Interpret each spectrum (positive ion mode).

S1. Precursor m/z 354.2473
strong (>30%): 59.0489 [C3H7O+] 87.0437 [C4H7O2+]
medium (5-30%): 73.0282 [C3H5O2+] 89.0593 [C4H9O2+] 101.0594 [C5H9O2+] 117.0905 [C6H13O2+] 143.1060 [C8H15O2+] 308.8997
weak (<5%): 57.0333 [C3H5O+] 57.0698 [C4H9+]
Result: Likely formula C16H32O7 ([M+NH4]+, ion C16H36NO7+). Confidence 0.70. It comes off at 32.9 min.

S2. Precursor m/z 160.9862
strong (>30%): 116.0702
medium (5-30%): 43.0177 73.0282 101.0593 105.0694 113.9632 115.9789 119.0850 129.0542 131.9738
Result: No annotation. It comes off at 32.9 min.

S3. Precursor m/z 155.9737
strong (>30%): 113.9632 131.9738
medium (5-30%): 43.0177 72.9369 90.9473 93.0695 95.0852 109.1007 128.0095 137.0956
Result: Probably not a sample metabolite as such: iron adduct ion, FeC4H6NO2+. Confidence 0.97. It comes off at 32.9 min.

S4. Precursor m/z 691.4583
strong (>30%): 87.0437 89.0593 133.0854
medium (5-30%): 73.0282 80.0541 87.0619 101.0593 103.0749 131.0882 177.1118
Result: By mass alone: 133.0854 C6H13O3+, 103.0749 C5H11O2+, 101.0593 C5H9O2+, 89.0593 C4H9O2+, 87.0437 C4H7O2+, 73.0282 C3H5O2+. Possible markers: 133.0854 (polyethylene glycol unit), 89.0593 (polyethylene glycol unit). Formula candidates: C36H67O12+, score 0.15. It comes off at 32.9 min.

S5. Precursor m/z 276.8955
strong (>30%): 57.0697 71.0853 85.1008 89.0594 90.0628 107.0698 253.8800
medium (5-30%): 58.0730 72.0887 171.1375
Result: By mass alone: 71.0853 C5H11+, 57.0697 C4H9+. It comes off at 32.9 min.

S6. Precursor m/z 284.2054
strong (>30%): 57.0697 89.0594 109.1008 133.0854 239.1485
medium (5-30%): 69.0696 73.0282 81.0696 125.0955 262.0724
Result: Precursor loses C2H7N to 239.1485. By mass alone: 125.0955 C8H13O+, 109.1008 C8H13+, 81.0696 C6H9+, 73.0282 C3H5O2+, 69.0696 C5H9+, 57.0697 C4H9+. It comes off at 33.0 min.

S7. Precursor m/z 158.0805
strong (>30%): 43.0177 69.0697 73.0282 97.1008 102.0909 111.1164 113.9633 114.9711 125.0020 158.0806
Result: Tentative composition C7H12NO3+. This spectrum alone may not be enough to confirm it. It comes off at 33.0 min.

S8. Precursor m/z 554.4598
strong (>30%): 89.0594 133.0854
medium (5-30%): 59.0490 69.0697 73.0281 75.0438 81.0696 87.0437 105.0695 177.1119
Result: By mass alone: 133.0854 C6H13O3+, 105.0695 C8H9+, 89.0594 C4H9O2+, 87.0437 C4H7O2+, 81.0696 C6H9+, 75.0438 C3H7O2+, 73.0281 C3H5O2+, 69.0697 C5H9+, 59.0490 C3H7O+. Possible markers: 133.0854 (polyethylene glycol unit), 89.0594 (polyethylene glycol unit). It comes off at 33.0 min.

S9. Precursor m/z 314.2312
strong (>30%): 69.0697 [C5H9+] 73.0283 [C3H5O2+] 81.0696 [C6H9+] 91.0540 [C7H7+] 95.0852 [C7H11+] 123.0801 [C8H11O+ loss of C9H21NO3] 145.1006 [C11H13+ loss of C6H19NO4] 149.0594 [C9H9O2+ loss of C8H23NO2] 287.1885 308.8989
Result: Composition C17H32NO4+; not identified further. Confidence 0.91. It comes off at 33.0 min.

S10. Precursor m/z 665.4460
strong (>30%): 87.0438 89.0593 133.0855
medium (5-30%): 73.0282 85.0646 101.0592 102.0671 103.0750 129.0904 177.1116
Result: By mass alone: 133.0855 C6H13O3+, 129.0904 C7H13O2+, 103.0750 C5H11O2+, 101.0592 C5H9O2+, 89.0593 C4H9O2+, 87.0438 C4H7O2+, 85.0646 C5H9O+, 73.0282 C3H5O2+. Possible markers: 133.0855 (polyethylene glycol unit), 89.0593 (polyethylene glycol unit). Formula candidates: C34H65O12+, score 0.09. It comes off at 33.0 min.

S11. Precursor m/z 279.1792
strong (>30%): 57.0697 [C4H9+] 59.0490 [C3H7O+] 87.0437 [C4H7O2+ loss of C9H20O4] 149.0229
medium (5-30%): 71.0854 [C5H11+] 74.0962 85.1009 [C6H13+ loss of C7H14O6] 89.0595 [C4H9O2+ loss of C9H18O4] 101.0594 [C5H9O2+ loss of C8H18O4] 107.0699 [C4H11O3+ loss of C9H16O3]
Result: Composition C13H27O6+; not identified further. Confidence 0.91. It comes off at 33.0 min.

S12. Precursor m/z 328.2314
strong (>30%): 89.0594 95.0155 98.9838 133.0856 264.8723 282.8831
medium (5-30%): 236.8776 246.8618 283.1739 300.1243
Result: Tentative composition C14H34NO7+. Some main peaks are unassigned, so the spectrum may be mixed. It comes off at 33.0 min.

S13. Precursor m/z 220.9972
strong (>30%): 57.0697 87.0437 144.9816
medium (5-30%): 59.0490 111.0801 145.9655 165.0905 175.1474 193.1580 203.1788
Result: Precursor loses C2H5NO2 to 145.9655. It comes off at 33.0 min.

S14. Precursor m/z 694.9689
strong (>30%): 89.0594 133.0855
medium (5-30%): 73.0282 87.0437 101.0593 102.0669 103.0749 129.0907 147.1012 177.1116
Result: By mass alone: 147.1012 C7H15O3+, 133.0855 C6H13O3+, 129.0907 C7H13O2+, 103.0749 C5H11O2+, 101.0593 C5H9O2+, 89.0594 C4H9O2+, 87.0437 C4H7O2+, 73.0282 C3H5O2+. Possible markers: 133.0855 (polyethylene glycol unit), 89.0594 (polyethylene glycol unit). It comes off at 33.0 min.

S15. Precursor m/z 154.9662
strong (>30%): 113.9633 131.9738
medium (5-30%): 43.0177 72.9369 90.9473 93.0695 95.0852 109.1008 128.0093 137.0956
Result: Probably not a sample metabolite as such: iron adduct ion, FeC4H5NO2+. Confidence 0.97. It comes off at 33.0 min.

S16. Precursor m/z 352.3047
strong (>30%): 71.0853 [C5H11+] 87.0437 [C4H7O2+] 89.0594 101.0593 [C5H9O2+] 133.0855
medium (5-30%): 57.0697 [C4H9+] 59.0490 [C3H7O+] 85.1009 [C6H13+] 195.1221 [C8H19O5+ loss of C10H23N] 228.2034
Result: [M+NH4]+ of C18H38O5; a weak lead is 2-[2-[2-(2-decoxyethoxy)ethoxy]ethoxy]ethanol, CCCCCCCCCCOCCOCCOCCOCCO or something close to it. Likely class: Organooxygen compounds. Confidence 0.51. It comes off at 33.1 min.

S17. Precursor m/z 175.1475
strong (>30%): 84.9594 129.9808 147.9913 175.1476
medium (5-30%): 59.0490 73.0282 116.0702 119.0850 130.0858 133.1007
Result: Tentative composition C13H19+. This spectrum alone may not be enough to confirm it. Some main peaks are unassigned, so the spectrum may be mixed. It comes off at 33.1 min.

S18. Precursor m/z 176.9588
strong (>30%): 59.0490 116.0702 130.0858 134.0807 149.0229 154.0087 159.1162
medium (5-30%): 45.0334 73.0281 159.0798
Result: Unassigned. It comes off at 33.1 min.

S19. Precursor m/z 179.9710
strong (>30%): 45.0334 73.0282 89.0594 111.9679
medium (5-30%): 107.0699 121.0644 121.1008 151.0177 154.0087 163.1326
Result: Unknown. It comes off at 33.1 min.

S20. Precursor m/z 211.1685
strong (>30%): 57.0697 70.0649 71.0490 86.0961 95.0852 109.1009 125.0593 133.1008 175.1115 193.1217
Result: By mass alone: 125.0593 C7H9O2+, 109.1009 C8H13+, 95.0852 C7H11+, 71.0490 C4H7O+, 57.0697 C4H9+. It comes off at 33.1 min.

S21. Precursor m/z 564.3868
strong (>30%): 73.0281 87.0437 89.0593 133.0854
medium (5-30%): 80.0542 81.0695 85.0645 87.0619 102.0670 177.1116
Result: Formula candidates: C32H54NO7+, score 0.71. If C32H54NO7+: main product ions: 87.0437 C4H7O2+, 85.0645 C5H9O+, 81.0695 C6H9+, 73.0281 C3H5O2+. It comes off at 33.2 min.

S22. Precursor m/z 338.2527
strong (>30%): 59.0490 [C3H7O+] 87.0438 [C4H7O2+] 89.0594 [C4H9O2+] 101.0594 [C5H9O2+] 151.0960 [C6H15O4+ loss of C10H21NO2] 171.1375 [C10H19O2+ loss of C6H17NO4]
medium (5-30%): 57.0697 [C4H9+] 71.0853 [C5H11+] 90.0627 152.0994
Result: Likely formula C16H32O6 ([M+NH4]+, ion C16H36NO6+). Confidence 0.90. It comes off at 33.2 min.

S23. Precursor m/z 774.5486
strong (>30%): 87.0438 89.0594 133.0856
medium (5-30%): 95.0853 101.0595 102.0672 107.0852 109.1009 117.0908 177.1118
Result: By mass alone: 133.0856 C6H13O3+, 117.0908 C6H13O2+, 109.1009 C8H13+, 107.0852 C8H11+, 101.0595 C5H9O2+, 95.0853 C7H11+, 89.0594 C4H9O2+, 87.0438 C4H7O2+. Possible markers: 133.0856 (polyethylene glycol unit), 89.0594 (polyethylene glycol unit). It comes off at 33.2 min.

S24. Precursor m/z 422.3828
strong (>30%): 69.0697 [C5H9+] 71.0853 [C5H11+] 81.0696 [C6H9+] 87.0438 [C4H7O2+] 89.0594 109.1009 [C8H13+] 119.0852 [C9H11+] 133.0855 195.1222 [C8H19O5+] 227.1998 [C14H27O2+ loss of C9H25NO3]
Result: Tentative composition C23H52NO5+. This spectrum alone may not be enough to confirm it. Confidence 0.55. It comes off at 33.2 min.

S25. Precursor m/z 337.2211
strong (>30%): 87.0438 [C4H7O2+] 89.0594 [C4H9O2+] 151.0961 [C6H15O4+ loss of C10H18O3]
medium (5-30%): 57.0697 [C4H9+] 59.0490 [C3H7O+] 71.0853 [C5H11+] 85.1009 [C6H13+] 90.0628 101.0593 [C5H9O2+] 133.0855 [C6H13O3+]
Result: Likely formula C16H32O7 ([M+H]+, ion C16H33O7+). Confidence 0.88. It comes off at 33.2 min.

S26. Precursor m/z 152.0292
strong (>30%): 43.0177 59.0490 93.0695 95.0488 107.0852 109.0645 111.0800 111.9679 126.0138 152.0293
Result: Unknown. It comes off at 33.3 min.

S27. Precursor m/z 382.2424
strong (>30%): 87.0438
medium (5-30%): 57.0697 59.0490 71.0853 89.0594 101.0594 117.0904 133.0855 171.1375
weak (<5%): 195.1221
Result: Formula candidates: C17H36NO8+, score 0.62. Top candidate: [M+NH4]+ of C17H32O8. If C17H36NO8+: main product ions: 195.1221 C8H19O5+, 171.1375 C10H19O2+, 133.0855 C6H13O3+, 117.0904 C6H13O2+, 101.0594 C5H9O2+, 89.0594 C4H9O2+, 87.0438 C4H7O2+, 71.0853 C5H11+, 59.0490 C3H7O+, 57.0697 C4H9+. It comes off at 33.3 min.

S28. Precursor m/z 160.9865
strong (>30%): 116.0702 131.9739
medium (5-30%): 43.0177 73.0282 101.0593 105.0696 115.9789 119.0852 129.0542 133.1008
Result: No annotation. It comes off at 33.3 min.

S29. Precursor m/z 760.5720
strong (>30%): 89.0594 [C4H9O2+] 117.0906 [C6H13O2+] 133.0856 [C6H13O3+]
medium (5-30%): 81.0696 [C6H9+] 85.0645 [C5H9O+] 87.0438 [C4H7O2+] 101.0596 [C5H9O2+] 115.0752 [C6H11O2+] 129.0908 [C7H13O2+] 177.1118 [C8H17O4+]
Result: Likely formula C38H78O13 ([M+NH4]+, ion C38H82NO13+). Confidence 0.76. It comes off at 33.3 min.

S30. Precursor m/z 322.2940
strong (>30%): 57.0697 [C4H9+] 71.0854 [C5H11+] 85.1009 [C6H13+] 89.0594 151.0961 [C6H15O4+ loss of C11H25N] 199.1688
medium (5-30%): 59.0490 [C3H7O+] 73.0282 [C3H5O2+] 133.0856 171.1377 [C10H19O2+ loss of C7H21NO2]
Result: [M+NH4]+ of C17H36O4; a weak lead is 2-[2-(2-undecoxyethoxy)ethoxy]ethanol, CCCCCCCCCCCOCCOCCOCCO or something close to it. Likely class: Organooxygen compounds. Confidence 0.50. It comes off at 33.3 min.

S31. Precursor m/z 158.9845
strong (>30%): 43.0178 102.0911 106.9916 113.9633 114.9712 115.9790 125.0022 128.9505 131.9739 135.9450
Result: Probably not a sample metabolite as such: iron adduct ion, FeC3H7N2O2+. Confidence 0.97. It comes off at 33.4 min.

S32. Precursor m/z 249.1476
strong (>30%): 57.0698 [C4H9+ loss of C11H12O3] 59.0490 [C3H7O+ loss of C12H14O2] 115.0751 [C6H11O2+ loss of C9H10O] 161.0957 [C11H13O+ loss of C4H8O2] 221.0467 226.9225 249.1484 [precursor]
medium (5-30%): 69.0697 [C5H9+ loss of C10H12O3] 101.0593 [C5H9O2+ loss of C10H12O] 193.1221 [C12H17O2+ loss of C3H4O]
Result: Likely formula C15H20O3 ([M+H]+, ion C15H21O3+). Confidence 0.90. It comes off at 33.4 min.

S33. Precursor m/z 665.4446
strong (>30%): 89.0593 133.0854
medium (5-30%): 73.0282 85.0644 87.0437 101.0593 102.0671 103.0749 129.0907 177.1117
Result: Formula candidates: C34H65O12+, score 0.58. Top candidate: [M+H]+ of C34H64O12. If C34H65O12+: fragment formulas: 177.1117 C8H17O4+, 133.0854 C6H13O3+, 129.0907 C7H13O2+, 103.0749 C5H11O2+, 101.0593 C5H9O2+, 89.0593 C4H9O2+, 87.0437 C4H7O2+, 85.0644 C5H9O+, 73.0282 C3H5O2+. It comes off at 33.4 min.

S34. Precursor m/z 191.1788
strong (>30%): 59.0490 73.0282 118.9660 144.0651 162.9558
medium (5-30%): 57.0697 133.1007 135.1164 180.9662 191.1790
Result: Tentative composition C14H23+. This spectrum alone may not be enough to confirm it. Some main peaks are unassigned, so the spectrum may be mixed. It comes off at 33.4 min.

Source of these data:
Sample origin: Archangium primigenium
Instrument: Orbitrap Fusion
Method: Orbitrap Fusion
Dataset: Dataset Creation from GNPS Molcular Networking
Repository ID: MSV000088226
